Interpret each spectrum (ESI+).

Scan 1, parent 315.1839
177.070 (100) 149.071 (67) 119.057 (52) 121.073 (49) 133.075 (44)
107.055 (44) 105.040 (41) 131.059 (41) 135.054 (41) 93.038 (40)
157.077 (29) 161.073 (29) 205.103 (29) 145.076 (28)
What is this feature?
Fragments with one fitting formula: 145.076 C9H9N2+. No formula scored well. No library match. It comes off at 313 s.

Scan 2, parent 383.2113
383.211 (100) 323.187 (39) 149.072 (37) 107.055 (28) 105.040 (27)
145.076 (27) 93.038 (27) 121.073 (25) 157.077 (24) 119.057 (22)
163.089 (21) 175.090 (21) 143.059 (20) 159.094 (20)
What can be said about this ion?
Fragments with one fitting formula: 145.076 C9H9N2+. No formula scored well. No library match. It comes off at 311 s.

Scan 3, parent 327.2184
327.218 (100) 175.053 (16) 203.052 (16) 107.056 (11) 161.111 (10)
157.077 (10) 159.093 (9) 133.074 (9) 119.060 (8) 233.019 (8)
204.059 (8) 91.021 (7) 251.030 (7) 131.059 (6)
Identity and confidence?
Fragments with one fitting formula: 119.060 C7H7N2+. No formula scored well. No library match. It comes off at 316 s.

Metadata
Organism or sample type: Sarcophyton trocheliophorum
MS platform: maXis
Extract: dichloromethane-methanol (1:1)
Material: soft coral tissue, dried
Method: C18 reverse phase, ESI positive, maXis
Latitude and longitude as deposited: 7.54 N, 134.47 E
Project: Sarcophyton coral samples from Palau
